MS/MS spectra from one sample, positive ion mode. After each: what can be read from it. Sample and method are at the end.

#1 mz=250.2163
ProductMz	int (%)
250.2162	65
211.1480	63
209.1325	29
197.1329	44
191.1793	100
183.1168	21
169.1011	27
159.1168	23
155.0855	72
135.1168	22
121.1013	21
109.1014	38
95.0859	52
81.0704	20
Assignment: Ion C16H28NO+, likely [M+H]+ of C16H27NO; structure open. Retention 8.1 min.

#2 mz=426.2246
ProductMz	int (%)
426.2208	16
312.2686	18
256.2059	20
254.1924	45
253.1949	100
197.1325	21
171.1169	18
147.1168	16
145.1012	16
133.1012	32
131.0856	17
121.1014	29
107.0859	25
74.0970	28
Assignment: Best ion formula, uncertain: C23H33NNaO5+. This ion alone may not settle the call. Confidence 0.84. Retention 8.1 min.
Peaks: 74.0970: C4H12N+ | 107.0859: C8H11+ | 197.1325: C15H17+ | 253.1949: C19H25+ | 256.2059: C18H26N+ | 426.2208: C23H33NNaO5+ precursor

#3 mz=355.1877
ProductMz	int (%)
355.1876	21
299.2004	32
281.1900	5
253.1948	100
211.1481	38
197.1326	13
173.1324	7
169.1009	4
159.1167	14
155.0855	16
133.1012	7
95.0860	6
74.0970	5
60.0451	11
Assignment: Ion C20H28NaO4+, likely [M+Na]+ of C20H28O4; structure open. A better scan would help confirm this. Confidence 0.87. Retention 8.1 min.
Peaks: 95.0860: C7H11+ | 155.0855: C12H11+ | 169.1009: C13H13+ | 197.1326: C15H17+ | 211.1481: C16H19+ | 253.1948: C19H25+ | 281.1900: C20H25O+ (loss of H3NaO3) | 355.1876: C20H28NaO4+ precursor

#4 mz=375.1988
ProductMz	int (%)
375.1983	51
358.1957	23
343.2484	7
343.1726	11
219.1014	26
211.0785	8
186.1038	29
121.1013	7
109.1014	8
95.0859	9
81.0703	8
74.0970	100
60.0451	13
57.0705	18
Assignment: Precursor loses CH4O to 343.1726. Low-mass fragments fit 109.1014 C8H13+, 95.0859 C7H11+, 81.0703 C6H9+. No confident formula. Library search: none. Retention 8.2 min.

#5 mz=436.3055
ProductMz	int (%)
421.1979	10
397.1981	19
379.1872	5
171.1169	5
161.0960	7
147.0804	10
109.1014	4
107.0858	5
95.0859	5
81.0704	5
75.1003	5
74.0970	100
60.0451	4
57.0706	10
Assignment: Best ion formula, uncertain: C25H42NO5+. Confidence 0.79. Retention 8.2 min.
Peaks: 57.0706: C4H9+ | 60.0451: C2H6NO+ | 74.0970: C4H12N+ | 81.0704: C6H9+ | 95.0859: C7H11+ | 107.0858: C8H11+ | 109.1014: C8H13+ | 147.0804: C10H11O+ | 161.0960: C11H13O+

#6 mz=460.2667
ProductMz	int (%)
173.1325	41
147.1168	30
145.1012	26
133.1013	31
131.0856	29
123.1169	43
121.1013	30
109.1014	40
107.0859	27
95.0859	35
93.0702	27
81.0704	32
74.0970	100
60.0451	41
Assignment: Best ion formula, uncertain: C24H39NNaO6+. This ion alone may not settle the call. Confidence 0.88. Retention 8.2 min.
Peaks: 60.0451: C2H6NO+ | 74.0970: C4H12N+ | 81.0704: C6H9+ | 93.0702: C7H9+ | 95.0859: C7H11+ | 107.0859: C8H11+ | 109.1014: C8H13+

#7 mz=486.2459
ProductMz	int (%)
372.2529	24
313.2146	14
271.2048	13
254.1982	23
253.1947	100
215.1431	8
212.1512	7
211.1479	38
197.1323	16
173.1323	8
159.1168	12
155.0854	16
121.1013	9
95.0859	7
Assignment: Low-mass fragments fit 155.0854 C12H11+, 95.0859 C7H11+. No confident formula. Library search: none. Retention 8.2 min.

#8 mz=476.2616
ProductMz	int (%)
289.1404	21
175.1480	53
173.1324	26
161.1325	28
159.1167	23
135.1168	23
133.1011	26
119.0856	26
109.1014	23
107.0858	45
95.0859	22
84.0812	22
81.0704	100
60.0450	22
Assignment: Best ion formula, uncertain: C24H39NNaO7+. This ion alone may not settle the call. Confidence 0.69. Retention 8.2 min.
Peaks: 60.0450: C2H6NO+ | 81.0704: C6H9+ | 84.0812: C5H10N+ | 95.0859: C7H11+ | 107.0858: C8H11+ | 109.1014: C8H13+ | 119.0856: C9H11+ | 175.1480: C13H19+ | 289.1404: C15H22NaO4+

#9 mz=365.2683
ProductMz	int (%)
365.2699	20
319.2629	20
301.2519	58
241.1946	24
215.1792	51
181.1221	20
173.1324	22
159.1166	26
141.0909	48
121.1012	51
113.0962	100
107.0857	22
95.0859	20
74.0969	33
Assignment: Ion C22H37O4+, likely [M+H]+ of C22H36O4; structure open. Confidence 0.88. Retention 8.3 min.
Peaks: 95.0859: C7H11+ | 107.0857: C8H11+ | 113.0962: C7H13O+ | 141.0909: C8H13O2+ | 181.1221: C11H17O2+ | 215.1792: C16H23+ | 301.2519: C21H33O+ (loss of CH2O2 + H2O) | 319.2629: C21H35O2+ (loss of CH2O2) | 365.2699: C22H37O4+ precursor

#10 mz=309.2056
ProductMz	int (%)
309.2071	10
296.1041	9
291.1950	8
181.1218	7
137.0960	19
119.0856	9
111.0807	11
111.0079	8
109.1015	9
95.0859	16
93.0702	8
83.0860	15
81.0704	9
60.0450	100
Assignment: The ion is C18H29O4+. Some main peaks are unassigned, so the spectrum may be mixed. Retention 8.3 min.

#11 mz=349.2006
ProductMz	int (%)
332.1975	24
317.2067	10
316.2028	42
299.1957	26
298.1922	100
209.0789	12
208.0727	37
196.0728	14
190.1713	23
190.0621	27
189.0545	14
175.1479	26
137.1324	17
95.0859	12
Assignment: Ion C20H29O5+, likely [M+H]+ of C20H28O5; structure open. Retention 8.3 min.

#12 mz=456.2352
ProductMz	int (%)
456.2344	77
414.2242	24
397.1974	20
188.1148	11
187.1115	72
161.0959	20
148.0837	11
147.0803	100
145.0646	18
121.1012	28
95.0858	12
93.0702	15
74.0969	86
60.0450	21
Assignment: Best ion formula, uncertain: C24H35NNaO6+. This ion alone may not settle the call. Confidence 0.71. Retention 8.3 min.
Peaks: 60.0450: C2H6NO+ | 74.0969: C4H12N+ | 93.0702: C7H9+ | 95.0858: C7H11+ | 145.0646: C10H9O+ | 147.0803: C10H11O+ | 161.0959: C11H13O+ | 187.1115: C13H15O+ | 456.2344: C24H35NNaO6+ precursor

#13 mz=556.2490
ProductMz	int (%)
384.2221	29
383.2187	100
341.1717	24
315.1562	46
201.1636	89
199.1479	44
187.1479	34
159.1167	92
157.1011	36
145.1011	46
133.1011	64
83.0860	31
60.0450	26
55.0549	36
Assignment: Low-mass fragments fit 83.0860 C6H11+. No confident formula. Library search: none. Retention 8.3 min.

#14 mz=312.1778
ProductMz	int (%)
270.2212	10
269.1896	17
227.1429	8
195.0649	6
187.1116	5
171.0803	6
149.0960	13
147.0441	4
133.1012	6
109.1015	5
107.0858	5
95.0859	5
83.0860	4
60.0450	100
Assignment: Best ion formula, uncertain: C12H22N7O3+. The call may need more than this one scan. Confidence 0.67. Retention 8.3 min.
Peaks: 60.0450: C2H6NO+ | 95.0859: C7H11+
Chance of each structure for C12H21N7O3 [M+H]+: 0.20 arginylhistidine, N=C(N)NCCCC(N)C(=O)NC(Cc1cnc[nH]1)C(=O)O | 0.03 histidylarginine, NC(N)=NCCCC(NC(=O)C(N)Cc1cnc[nH]1)C(=O)O | 0.77 something else

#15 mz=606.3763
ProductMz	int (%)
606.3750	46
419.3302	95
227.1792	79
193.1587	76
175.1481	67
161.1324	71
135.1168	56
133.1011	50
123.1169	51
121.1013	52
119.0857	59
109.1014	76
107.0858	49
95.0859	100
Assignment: Candidate ion formulas, none certain: C30H57NO9P+ (score 0.66, explains 94%). Top candidate: [M+H]+ of C30H56NO9P. Under C30H57NO9P+: main product ions: 227.1792 C17H23+, 193.1587 C13H21O+, 175.1481 C13H19+, 119.0857 C9H11+, 109.1014 C8H13+, 107.0858 C8H11+, 95.0859 C7H11+. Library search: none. Retention 8.3 min.

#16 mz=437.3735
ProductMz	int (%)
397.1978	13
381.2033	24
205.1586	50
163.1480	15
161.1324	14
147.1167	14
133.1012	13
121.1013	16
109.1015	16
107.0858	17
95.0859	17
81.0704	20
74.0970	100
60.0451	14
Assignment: Best ion formula, uncertain: C26H49N2O3+. This ion alone may not settle the call. Confidence 0.81. Retention 8.4 min.
Peaks: 60.0451: C2H6NO+ | 74.0970: C4H12N+ | 81.0704: C6H9+ | 95.0859: C7H11+ | 107.0858: C8H11+ | 109.1015: C8H13+ | 163.1480: C12H19+ | 205.1586: C14H21O+

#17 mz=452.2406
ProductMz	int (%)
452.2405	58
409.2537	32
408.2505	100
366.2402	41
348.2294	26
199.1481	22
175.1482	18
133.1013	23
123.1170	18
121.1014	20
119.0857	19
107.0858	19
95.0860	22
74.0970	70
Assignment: Best ion formula, uncertain: C25H35NNaO5+. This ion alone may not settle the call. Confidence 0.74. Retention 8.4 min.
Peaks: 74.0970: C4H12N+ | 95.0860: C7H11+ | 107.0858: C8H11+ | 119.0857: C9H11+ | 175.1482: C13H19+ | 199.1481: C15H19+ | 348.2294: C22H31NNaO+ | 366.2402: C22H33NNaO2+ (loss of C3H2O3) | 408.2505: C24H35NNaO3+ (loss of CO2) | 452.2405: C25H35NNaO5+ precursor

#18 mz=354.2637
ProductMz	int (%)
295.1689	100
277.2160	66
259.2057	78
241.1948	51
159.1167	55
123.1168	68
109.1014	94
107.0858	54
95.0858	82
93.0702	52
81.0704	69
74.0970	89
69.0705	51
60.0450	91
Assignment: The ion is C20H36NO4+. Confidence 0.99. Retention 8.4 min.
Peaks: 69.0705: C5H9+ | 81.0704: C6H9+ | 93.0702: C7H9+ | 95.0858: C7H11+ | 107.0858: C8H11+ | 109.1014: C8H13+ | 241.1948: C18H25+ | 259.2057: C18H27O+ (loss of C2H9NO3) | 277.2160: C18H29O2+ (loss of C2H7NO2)

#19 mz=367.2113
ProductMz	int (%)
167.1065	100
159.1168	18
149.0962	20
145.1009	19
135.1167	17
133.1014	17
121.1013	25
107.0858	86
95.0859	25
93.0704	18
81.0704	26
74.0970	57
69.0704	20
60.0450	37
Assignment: Ion C20H31O6+, likely [M+H]+ of C20H30O6; structure open. Confidence 0.88. Retention 8.4 min.
Peaks: 69.0704: C5H9+ | 81.0704: C6H9+ | 93.0704: C7H9+ | 95.0859: C7H11+ | 107.0858: C8H11+ | 149.0962: C10H13O+ | 167.1065: C10H15O2+

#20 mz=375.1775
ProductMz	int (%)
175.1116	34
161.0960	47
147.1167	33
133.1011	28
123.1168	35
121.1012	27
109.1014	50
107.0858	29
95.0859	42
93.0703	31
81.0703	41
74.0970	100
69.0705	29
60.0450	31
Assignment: Best ion formula, uncertain: C19H28NaO6+. This ion alone may not settle the call. Confidence 0.82. Retention 8.4 min.
Peaks: 69.0705: C5H9+ | 81.0703: C6H9+ | 93.0703: C7H9+ | 95.0859: C7H11+ | 107.0858: C8H11+ | 109.1014: C8H13+ | 161.0960: C11H13O+ | 175.1116: C12H15O+

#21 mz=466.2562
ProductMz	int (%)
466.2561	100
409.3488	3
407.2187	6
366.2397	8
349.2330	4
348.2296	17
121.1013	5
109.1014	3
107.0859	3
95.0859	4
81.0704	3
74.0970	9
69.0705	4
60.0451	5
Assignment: Best ion formula, uncertain: C26H37NNaO5+. This ion alone may not settle the call. Confidence 0.86. Retention 8.4 min.
Peaks: 60.0451: C2H6NO+ | 69.0705: C5H9+ | 74.0970: C4H12N+ | 81.0704: C6H9+ | 95.0859: C7H11+ | 107.0859: C8H11+ | 109.1014: C8H13+ | 348.2296: C22H31NNaO+ | 366.2397: C22H33NNaO2+ | 407.2187: C24H32NaO4+ (loss of C2H5NO) | 466.2561: C26H37NNaO5+ precursor

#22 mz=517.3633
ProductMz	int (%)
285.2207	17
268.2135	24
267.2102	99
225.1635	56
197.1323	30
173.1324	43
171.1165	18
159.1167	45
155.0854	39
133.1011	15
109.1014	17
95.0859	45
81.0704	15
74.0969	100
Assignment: Candidate ion formulas, none certain: C30H49N2O5+ (score 0.79, explains 85%). Under C30H49N2O5+: peaks explained: 285.2207 C20H29O+, 267.2102 C20H27+, 225.1635 C17H21+, 197.1323 C15H17+, 155.0854 C12H11+, 109.1014 C8H13+, 95.0859 C7H11+, 81.0704 C6H9+, 74.0969 C4H12N+. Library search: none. Retention 8.4 min.

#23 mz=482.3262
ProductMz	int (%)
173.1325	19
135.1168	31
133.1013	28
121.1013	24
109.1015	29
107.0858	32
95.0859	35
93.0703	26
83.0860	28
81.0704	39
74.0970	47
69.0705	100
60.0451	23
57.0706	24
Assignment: Best ion formula, uncertain: C30H44NO4+. Confidence 0.77. Retention 8.4 min.
Peaks: 57.0706: C4H9+ | 60.0451: C2H6NO+ | 69.0705: C5H9+ | 74.0970: C4H12N+ | 81.0704: C6H9+ | 83.0860: C6H11+ | 93.0703: C7H9+ | 95.0859: C7H11+ | 107.0858: C8H11+ | 109.1015: C8H13+

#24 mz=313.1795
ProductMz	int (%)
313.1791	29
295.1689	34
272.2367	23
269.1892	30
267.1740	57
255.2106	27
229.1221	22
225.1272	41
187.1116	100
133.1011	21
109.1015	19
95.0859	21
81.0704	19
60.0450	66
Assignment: Ion C20H25O3+, likely [M+H]+ of C20H24O3; structure open. Confidence 0.84. Retention 8.5 min.
Peaks: 81.0704: C6H9+ | 95.0859: C7H11+ | 109.1015: C8H13+ | 187.1116: C13H15O+ | 225.1272: C16H17O+ (loss of C4H8O2) | 229.1221: C15H17O2+ (loss of C5H8O) | 267.1740: C19H23O+ (loss of CH2O2) | 295.1689: C20H23O2+ (loss of H2O) | 313.1791: C20H25O3+ precursor
Chance of each structure for C20H24O3 [M+H]+: 0.06 Triptophenolide, CC(C)c1ccc2c(c1O)CCC1C3=C(CCC21C)C(=O)OC3 | 0.05 CC1=C(C(=O)O)CCC2(C)c3ccc(C(C)C)cc3C(=O)CC12 | 0.05 CC(C)c1ccc2c(c1)C(=O)CC1C23CCC(OC3=O)C1(C)C | 0.84 something else

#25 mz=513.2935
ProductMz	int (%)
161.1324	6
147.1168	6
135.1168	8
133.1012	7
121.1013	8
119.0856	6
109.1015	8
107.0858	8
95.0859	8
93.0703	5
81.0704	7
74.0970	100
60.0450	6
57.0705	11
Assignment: Low-mass fragments fit 119.0856 C9H11+, 109.1015 C8H13+, 107.0858 C8H11+, 95.0859 C7H11+, 93.0703 C7H9+, 81.0704 C6H9+. No confident formula. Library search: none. Retention 8.5 min.

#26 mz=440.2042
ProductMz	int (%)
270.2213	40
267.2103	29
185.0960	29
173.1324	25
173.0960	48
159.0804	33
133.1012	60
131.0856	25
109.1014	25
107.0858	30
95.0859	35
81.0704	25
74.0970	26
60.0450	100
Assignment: Low-mass fragments fit 109.1014 C8H13+, 107.0858 C8H11+, 95.0859 C7H11+, 81.0704 C6H9+. No confident formula. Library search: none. Retention 8.5 min.

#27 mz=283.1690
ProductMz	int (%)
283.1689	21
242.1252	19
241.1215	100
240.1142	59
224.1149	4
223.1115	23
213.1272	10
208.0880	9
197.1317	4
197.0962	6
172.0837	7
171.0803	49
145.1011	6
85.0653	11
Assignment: The ion is C19H23O2+. Confidence 1.00. Retention 8.5 min.
Peaks: 85.0653: C5H9O+ | 171.0803: C12H11O+ | 197.0962: C14H13O+ (loss of C5H10O) | 213.1272: C15H17O+ (loss of C4H6O) | 223.1115: C16H15O+ (loss of C3H8O) | 240.1142: C16H16O2+• | 283.1689: C19H23O2+ precursor
Chance of each structure for C19H22O2 [M+H]+: 0.07 12-hydroxy-1-oxo-20-norabieta-5(10),6,8,11,13-pentaene, CC(C)c1cc2ccc3c(c2cc1O)C(=O)CCC3(C)C | 0.05 CC1=C2C=Cc3c(ccc(C(C)C)c3O)C2(C)CCC1=O (in silico) | 0.88 something else

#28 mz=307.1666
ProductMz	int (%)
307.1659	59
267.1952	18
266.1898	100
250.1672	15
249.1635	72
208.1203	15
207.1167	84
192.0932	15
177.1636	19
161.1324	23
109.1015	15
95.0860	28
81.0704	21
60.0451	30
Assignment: The ion is C19H24NaO2+. This ion alone may not settle the call. Confidence 0.94. Retention 8.6 min.
Peaks: 81.0704: C6H9+ | 95.0860: C7H11+ | 109.1015: C8H13+ | 177.1636: C13H21+ | 207.1167: C16H15+ | 249.1635: C19H21+ (loss of H3NaO2) | 307.1659: C19H24NaO2+ precursor

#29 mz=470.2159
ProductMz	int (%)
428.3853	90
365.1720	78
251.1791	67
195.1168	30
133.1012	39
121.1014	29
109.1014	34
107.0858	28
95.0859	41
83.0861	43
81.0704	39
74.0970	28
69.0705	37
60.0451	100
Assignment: Low-mass fragments fit 109.1014 C8H13+, 107.0858 C8H11+, 95.0859 C7H11+, 83.0861 C6H11+, 81.0704 C6H9+. No confident formula. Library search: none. Retention 8.6 min.

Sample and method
Source given for the study: environmental samples
Mass spectrometer: Q Exactive HF
Study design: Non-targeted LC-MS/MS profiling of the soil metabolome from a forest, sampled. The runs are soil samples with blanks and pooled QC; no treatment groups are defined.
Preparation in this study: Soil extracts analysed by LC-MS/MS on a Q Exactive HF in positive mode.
Material: forest soil
Method: positive mode LC-MS/MS, Q Exactive HF
Setting: forest
Data set: Tuebingen Forest Soil Meta-Metabolome
MassIVE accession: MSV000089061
